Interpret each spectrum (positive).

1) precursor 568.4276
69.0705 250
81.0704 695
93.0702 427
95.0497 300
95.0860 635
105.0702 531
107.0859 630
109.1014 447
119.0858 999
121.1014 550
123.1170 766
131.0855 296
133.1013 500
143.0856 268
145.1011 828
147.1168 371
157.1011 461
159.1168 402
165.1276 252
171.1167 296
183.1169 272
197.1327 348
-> Low-mass fragments fit 171.1167 C13H15+, 165.1276 C11H17O+, 159.1168 C12H15+, 157.1011 C12H13+, 147.1168 C11H15+, 145.1011 C11H13+, 143.0856 C11H11+, 131.0855 C10H11+, 123.1170 C9H15+, 119.0858 C9H11+, 109.1014 C8H13+, 107.0859 C8H11+, 105.0702 C8H9+, 95.0860 C7H11+, 95.0497 C6H7O+, 93.0702 C7H9+, 81.0704 C6H9+. RT 9.9 min.

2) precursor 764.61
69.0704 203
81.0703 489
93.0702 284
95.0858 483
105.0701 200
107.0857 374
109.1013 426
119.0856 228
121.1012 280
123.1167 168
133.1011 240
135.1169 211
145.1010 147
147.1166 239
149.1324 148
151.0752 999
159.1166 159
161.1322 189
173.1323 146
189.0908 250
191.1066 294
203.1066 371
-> Low-mass fragments fit 173.1323 C13H17+, 161.1322 C12H17+, 159.1166 C12H15+, 149.1324 C11H17+, 147.1166 C11H15+, 145.1010 C11H13+, 123.1167 C9H15+, 119.0856 C9H11+, 109.1013 C8H13+, 107.0857 C8H11+, 105.0701 C8H9+, 95.0858 C7H11+, 93.0702 C7H9+, 81.0703 C6H9+, 69.0704 C5H9+. RT 9.9 min.

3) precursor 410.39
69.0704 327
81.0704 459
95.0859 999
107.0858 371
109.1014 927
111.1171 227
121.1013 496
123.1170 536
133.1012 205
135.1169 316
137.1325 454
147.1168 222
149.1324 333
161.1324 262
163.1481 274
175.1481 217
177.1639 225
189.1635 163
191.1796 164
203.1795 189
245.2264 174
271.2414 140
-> Low-mass fragments fit 163.1481 C12H19+, 161.1324 C12H17+, 149.1324 C11H17+, 147.1168 C11H15+, 137.1325 C10H17+, 123.1170 C9H15+, 111.1171 C8H15+, 109.1014 C8H13+, 107.0858 C8H11+, 95.0859 C7H11+, 81.0704 C6H9+, 69.0704 C5H9+. RT 9.9 min.

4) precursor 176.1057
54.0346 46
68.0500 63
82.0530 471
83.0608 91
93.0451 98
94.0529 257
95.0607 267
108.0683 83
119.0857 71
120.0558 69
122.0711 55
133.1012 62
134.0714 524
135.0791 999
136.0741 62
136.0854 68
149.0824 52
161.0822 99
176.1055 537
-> Low-mass fragments fit 161.0822 C8H9N4+, 149.0824 C7H9N4+, 134.0714 C7H8N3+, 122.0711 C6H8N3+, 120.0558 C6H6N3+, 119.0857 C9H11+, 68.0500 C4H6N+. RT 9.9 min.

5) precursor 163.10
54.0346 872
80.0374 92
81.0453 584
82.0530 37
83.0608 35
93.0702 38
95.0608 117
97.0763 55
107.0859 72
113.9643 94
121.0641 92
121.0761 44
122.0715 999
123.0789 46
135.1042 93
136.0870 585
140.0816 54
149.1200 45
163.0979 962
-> Low-mass fragments fit 122.0715 C6H8N3+, 107.0859 C8H11+, 95.0608 C5H7N2+, 81.0453 C4H5N2+. RT 9.9 min.

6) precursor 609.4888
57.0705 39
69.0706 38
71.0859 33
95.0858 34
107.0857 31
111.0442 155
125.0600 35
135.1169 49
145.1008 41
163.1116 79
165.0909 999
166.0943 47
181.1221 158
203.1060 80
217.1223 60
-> Low-mass fragments fit 163.1116 C11H15O+, 111.0442 C6H7O2+. RT 9.9 min.

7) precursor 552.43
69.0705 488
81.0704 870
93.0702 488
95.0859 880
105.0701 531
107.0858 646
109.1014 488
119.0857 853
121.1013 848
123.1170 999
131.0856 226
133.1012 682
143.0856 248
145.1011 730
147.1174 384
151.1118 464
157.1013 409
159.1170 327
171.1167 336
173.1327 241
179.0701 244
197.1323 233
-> Low-mass fragments fit 173.1327 C13H17+, 171.1167 C13H15+, 159.1170 C12H15+, 157.1013 C12H13+, 151.1118 C10H15O+, 147.1174 C11H15+, 145.1011 C11H13+, 143.0856 C11H11+, 131.0856 C10H11+, 123.1170 C9H15+, 119.0857 C9H11+, 109.1014 C8H13+, 107.0858 C8H11+, 105.0701 C8H9+, 95.0859 C7H11+, 93.0702 C7H9+, 81.0704 C6H9+. RT 9.9 min.

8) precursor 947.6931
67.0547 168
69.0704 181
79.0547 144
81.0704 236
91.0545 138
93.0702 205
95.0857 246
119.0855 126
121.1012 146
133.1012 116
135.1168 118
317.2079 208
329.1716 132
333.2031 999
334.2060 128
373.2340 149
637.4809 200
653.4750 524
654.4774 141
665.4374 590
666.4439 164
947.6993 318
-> Low-mass fragments fit 119.0855 C9H11+, 95.0857 C7H11+, 93.0702 C7H9+, 91.0545 C7H7+, 81.0704 C6H9+, 79.0547 C6H7+, 69.0704 C5H9+, 67.0547 C5H7+. RT 9.9 min.

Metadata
Source: Euphorbiaceae
Instrument: Q-Exactive Plus
Preparation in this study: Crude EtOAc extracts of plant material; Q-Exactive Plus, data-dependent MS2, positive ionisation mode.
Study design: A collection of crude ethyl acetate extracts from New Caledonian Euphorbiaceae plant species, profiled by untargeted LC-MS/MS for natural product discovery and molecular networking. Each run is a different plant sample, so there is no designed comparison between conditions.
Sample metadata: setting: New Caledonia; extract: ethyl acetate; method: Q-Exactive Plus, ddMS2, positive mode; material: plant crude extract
Dataset: New Caledonian Euphorbiaceae part1
Keywords: euphorbiaceae, new-caledonia
Accession: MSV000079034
